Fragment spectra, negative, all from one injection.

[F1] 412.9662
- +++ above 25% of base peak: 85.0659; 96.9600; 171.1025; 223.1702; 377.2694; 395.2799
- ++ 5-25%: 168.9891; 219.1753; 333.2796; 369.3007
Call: Fragments with one fitting formula: 171.1025 C9H15O3-, 85.0659 C5H9O-. Formula: undetermined. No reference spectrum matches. CE 50.

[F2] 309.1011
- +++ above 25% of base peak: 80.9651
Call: Ion C12H21O7S-, likely [M-H]- of C12H22O7S; structure open. Likely class: Fatty Acyls. CE 50.

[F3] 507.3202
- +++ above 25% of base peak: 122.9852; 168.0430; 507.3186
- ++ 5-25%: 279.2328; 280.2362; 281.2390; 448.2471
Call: Fragment formulas: 448.2471 C21H39NO7P-, 279.2328 C18H31O2-, 168.0430 C4H11NO4P-, 122.9852 C2H4O4P-. [M-H]- of C24H49N2O7P; probably CCCCCCCCCCCCCCCC(=O)NC(COP(=O)([O-])OCC[N+](C)(C)C)C(=O)O or a near isomer. CE 10.
Ranked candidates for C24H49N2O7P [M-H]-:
  71% CCCCCCCCCCCCCCCC(=O)NC(COP(=O)([O-])OCC[N+](C)(C)C)C(=O)O
  29% none of these

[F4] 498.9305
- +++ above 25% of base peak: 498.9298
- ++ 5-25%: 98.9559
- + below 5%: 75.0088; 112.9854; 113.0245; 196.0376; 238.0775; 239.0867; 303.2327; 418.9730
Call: Losses from the precursor: SO3 to 418.9730. Fragments with one fitting formula: 113.0245 C5H5O3-, 75.0088 C2H3O3-. Commonly read as 113.0245 (hexuronic acid or hexose fragment), though other structures fit. Formula: undetermined. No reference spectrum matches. CE 25.

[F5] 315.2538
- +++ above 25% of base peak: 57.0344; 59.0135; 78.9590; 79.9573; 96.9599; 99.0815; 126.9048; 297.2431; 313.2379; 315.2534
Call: Losses from the precursor: H2O to 297.2431. Ion C18H35O4-, likely [M-H]- of C18H36O4; structure open. CE 50.
Ranked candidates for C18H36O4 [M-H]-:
  8% 9,18-dihydroxyoctadecanoic acid, O=C(O)CCCCCCCC(O)CCCCCCCCCO
  4% 9,10-Dihydroxystearic acid, CCCCCCCCC(O)C(O)CCCCCCCC(=O)O
  3% 10,18-dihydroxyoctadecanoic acid, O=C(O)CCCCCCCCC(O)CCCCCCCCO
  85% none of these

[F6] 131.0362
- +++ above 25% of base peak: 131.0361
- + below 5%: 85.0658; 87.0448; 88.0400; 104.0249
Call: Losses from the precursor: HCN to 104.0249. Tentative composition C6H3N4-. CE 20.

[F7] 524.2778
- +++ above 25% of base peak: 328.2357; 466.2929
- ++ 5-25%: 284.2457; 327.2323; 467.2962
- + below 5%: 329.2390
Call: Tentative composition C27H43NO7P-. CE 10.

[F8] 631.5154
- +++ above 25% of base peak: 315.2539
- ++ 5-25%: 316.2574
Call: Tentative composition C36H71O8-. CE 20.

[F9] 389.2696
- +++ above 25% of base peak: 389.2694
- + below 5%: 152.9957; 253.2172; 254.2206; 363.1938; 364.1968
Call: Ion C24H37O4-, likely [M-H]- of C24H38O4; structure open. CE 20.

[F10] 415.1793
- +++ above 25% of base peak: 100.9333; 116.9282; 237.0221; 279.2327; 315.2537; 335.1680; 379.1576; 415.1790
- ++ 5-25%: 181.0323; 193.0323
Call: Losses from the precursor: 2 H2O to 379.1576. Formula: undetermined. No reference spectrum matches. CE 30.

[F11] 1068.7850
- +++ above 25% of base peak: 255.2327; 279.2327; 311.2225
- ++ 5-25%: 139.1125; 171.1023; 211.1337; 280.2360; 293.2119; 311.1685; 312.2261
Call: Fragments with one fitting formula: 171.1023 C9H15O3-, 139.1125 C9H15O-. Formula: undetermined. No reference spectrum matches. CE 30.

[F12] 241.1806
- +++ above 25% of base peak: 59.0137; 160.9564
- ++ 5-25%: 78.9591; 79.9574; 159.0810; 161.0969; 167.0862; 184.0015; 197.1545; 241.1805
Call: Fragment formulas: 197.1545 C12H21O2-, 161.0969 C11H13O-, 59.0137 C2H3O2-. Ion C14H25O3-, likely [M-H]- of C14H26O3; structure open. CE 30.

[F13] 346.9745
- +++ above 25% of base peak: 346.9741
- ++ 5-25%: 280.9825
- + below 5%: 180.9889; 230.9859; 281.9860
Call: Reads as inorganic or metal-containing ion. CE 10.

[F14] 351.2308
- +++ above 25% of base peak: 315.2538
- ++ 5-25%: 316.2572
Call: Losses from the precursor: HCl to 315.2538. Tentative composition C18H36ClO4-. CE 25.
Ranked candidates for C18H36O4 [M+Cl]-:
  13% 9,10-Dihydroxystearic acid, CCCCCCCCC(O)C(O)CCCCCCCC(=O)O
  10% 9,18-dihydroxyoctadecanoic acid, O=C(O)CCCCCCCC(O)CCCCCCCCCO
  7% 10,18-dihydroxyoctadecanoic acid, O=C(O)CCCCCCCCC(O)CCCCCCCCO
  4% 12,18-dihydroxyoctadecanoate, O=C(O)CCCCCCCCCCC(O)CCCCCCO
  66% none of these

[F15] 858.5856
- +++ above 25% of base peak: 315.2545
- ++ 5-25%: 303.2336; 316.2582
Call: Tentative composition C46H85NO11P-. CE 30.

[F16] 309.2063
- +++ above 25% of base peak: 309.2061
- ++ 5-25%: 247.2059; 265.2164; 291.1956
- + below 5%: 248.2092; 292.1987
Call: Losses from the precursor: H2O to 291.1956, CO2 to 265.2164. Fragment formulas: 291.1956 C18H27O3-, 265.2164 C17H29O2-, 247.2059 C17H27O-. Tentatively the lipid FA 18:3;O2 (C18H30O4, [M-H]-). CE 20.

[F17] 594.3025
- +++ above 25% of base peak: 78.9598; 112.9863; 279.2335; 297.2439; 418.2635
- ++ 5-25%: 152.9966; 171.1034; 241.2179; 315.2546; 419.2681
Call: Formula: undetermined. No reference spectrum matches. CE 50.

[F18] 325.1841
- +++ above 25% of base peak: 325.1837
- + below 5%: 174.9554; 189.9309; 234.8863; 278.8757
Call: Ion formula C18H29O3S-; adduct and structure open. This scan alone may not settle the call. CE 10.

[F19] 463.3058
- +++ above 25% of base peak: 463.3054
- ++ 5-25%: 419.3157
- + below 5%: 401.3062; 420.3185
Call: Losses from the precursor: CO2 to 419.3157. Fragments: 419.3157 C26H43O4-, 401.3062 C26H41O3-. Ion C27H43O6-, likely [M-H]- of C27H44O6; structure open. CE 10.

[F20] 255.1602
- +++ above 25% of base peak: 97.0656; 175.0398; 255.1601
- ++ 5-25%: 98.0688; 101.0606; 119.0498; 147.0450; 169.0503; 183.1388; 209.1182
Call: Fragments: 209.1182 C12H17O3-, 183.1388 C11H19O2-, 169.0503 C8H9O4-, 119.0498 C8H7O-, 101.0606 C5H9O2-, 97.0656 C6H9O-. Tentative composition C14H23O4-. CE 50.

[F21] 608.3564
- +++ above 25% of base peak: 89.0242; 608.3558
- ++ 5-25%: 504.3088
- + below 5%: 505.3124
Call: Ranked ion formulas (unconfirmed): C29H55NO10P- 0.79. Top candidate: [M-H]- of C29H56NO10P. If C29H55NO10P-: fragments: 504.3088 C25H47NO7P-, 89.0242 C3H5O3-. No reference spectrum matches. CE 10.

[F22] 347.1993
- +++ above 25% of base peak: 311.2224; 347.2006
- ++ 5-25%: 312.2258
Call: Losses from the precursor: HCl to 311.2224. Tentative composition C18H32ClO4-. CE 10.

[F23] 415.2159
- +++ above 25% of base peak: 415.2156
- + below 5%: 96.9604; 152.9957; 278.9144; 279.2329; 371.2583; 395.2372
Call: Ranked ion formulas (unconfirmed): C21H35O6S- 0.13. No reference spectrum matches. CE 30.

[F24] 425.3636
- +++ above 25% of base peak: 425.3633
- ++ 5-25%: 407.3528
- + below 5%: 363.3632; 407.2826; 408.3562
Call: Losses from the precursor: H2O to 407.3528. Peaks explained: 407.3528 C26H47O3-, 363.3632 C25H47O-. Ion C26H49O4-, likely [M-H]- of C26H50O4; structure open. Likely class: Fatty Acyls. CE 25.
Ranked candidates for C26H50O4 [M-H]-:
  30% Hexacosanedioate, O=C(O)CCCCCCCCCCCCCCCCCCCCCCCCC(=O)O
  3% 2,2-bis(6-methylheptyl)decanedioic acid, CC(C)CCCCCC(CCCCCCCC(=O)O)(CCCCCC(C)C)C(=O)O
  67% none of these

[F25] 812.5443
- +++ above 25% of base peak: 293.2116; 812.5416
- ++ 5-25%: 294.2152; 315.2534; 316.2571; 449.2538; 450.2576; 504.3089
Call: Assigned ions: 504.3089 C25H47NO7P-, 449.2538 C25H37O7-, 293.2116 C18H29O3-. Tentative composition C44H79NO10P-. CE 10.

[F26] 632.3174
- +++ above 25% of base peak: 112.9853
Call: Tentative composition C28H52NNaO11P-. This ion alone may not settle the call. CE 10.

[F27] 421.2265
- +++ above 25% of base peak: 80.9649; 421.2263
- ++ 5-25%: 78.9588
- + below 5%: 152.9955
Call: [M-H]- of C20H38O7S; probably Docusate, CCCCC(CC)COC(=O)CC(C(=O)OCC(CC)CCCC)S(=O)(=O)O or a near isomer. Likely class: Fatty Acyls. CE 25.
Ranked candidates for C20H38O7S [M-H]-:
  43% Docusate, CCCCC(CC)COC(=O)CC(C(=O)OCC(CC)CCCC)S(=O)(=O)O
  9% 1,4-dioctoxy-1,4-dioxobutane-2-sulfonic acid, CCCCCCCCOC(=O)CC(C(=O)OCCCCCCCC)S(=O)(=O)O
  7% 2,3-bis(2-ethylhexyl)-2-sulfobutanedioic acid, CCCCC(CC)CC(C(=O)O)C(CC(CC)CCCC)(C(=O)O)S(=O)(=O)O
  7% CC(COC(=O)CC(C(=O)OCC(C)CC(C)(C)C)S(=O)(=O)O)CC(C)(C)C
  4% 2,3-bis(2-methylheptyl)-2-sulfobutanedioic acid, CCCCCC(C)CC(C(=O)O)C(CC(C)CCCCC)(C(=O)O)S(=O)(=O)O
  30% none of these

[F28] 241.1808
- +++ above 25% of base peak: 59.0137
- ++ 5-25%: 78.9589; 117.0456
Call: Ion C14H25O3-, likely [M-H]- of C14H26O3; structure open. CE 50.

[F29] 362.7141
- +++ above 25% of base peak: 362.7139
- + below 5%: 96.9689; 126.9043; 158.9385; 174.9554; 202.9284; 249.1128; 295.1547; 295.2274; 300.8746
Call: Reads as inorganic or metal-containing ion. CE 25.

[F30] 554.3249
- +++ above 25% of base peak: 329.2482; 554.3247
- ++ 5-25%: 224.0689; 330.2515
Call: Fragments: 329.2482 C22H33O2-, 224.0689 C7H15NO5P-. Ion C29H49NO7P-, likely [M-H]- of C29H50NO7P; structure open. Likely class: Glycerophospholipids. CE 20.
Ranked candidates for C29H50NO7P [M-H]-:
  19% CCCCCC=CCC=CCC=CCC=CCC=CCCC(=O)OCC(O)COP(=O)(O)OCCN(C)C (in silico)
  81% none of these

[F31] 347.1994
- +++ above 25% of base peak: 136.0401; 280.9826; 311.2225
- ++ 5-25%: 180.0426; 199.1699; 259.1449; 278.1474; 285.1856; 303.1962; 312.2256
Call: Losses from the precursor: HCl to 311.2225. Tentative composition C18H32ClO4-. This scan alone may not settle the call. CE 20.

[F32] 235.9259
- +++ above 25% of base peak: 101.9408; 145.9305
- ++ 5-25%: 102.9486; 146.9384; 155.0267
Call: Reads as inorganic or metal-containing ion. CE 25.

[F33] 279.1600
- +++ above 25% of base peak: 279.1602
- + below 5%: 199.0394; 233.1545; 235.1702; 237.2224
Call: Losses from the precursor: CO2 to 235.1702, CH2O2 to 233.1545. Peaks explained: 235.1702 C15H23O2-, 233.1545 C15H21O2-. Ion formula C16H23O4-; adduct and structure open. CE 20.

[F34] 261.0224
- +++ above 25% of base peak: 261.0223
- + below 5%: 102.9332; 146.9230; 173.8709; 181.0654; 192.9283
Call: Losses from the precursor: SO3 to 181.0654. Ion C13H9O4S-, likely [M-H]- of C13H10O4S; structure open. CE 10.

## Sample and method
Organism listed for the study: Homo sapiens
Project: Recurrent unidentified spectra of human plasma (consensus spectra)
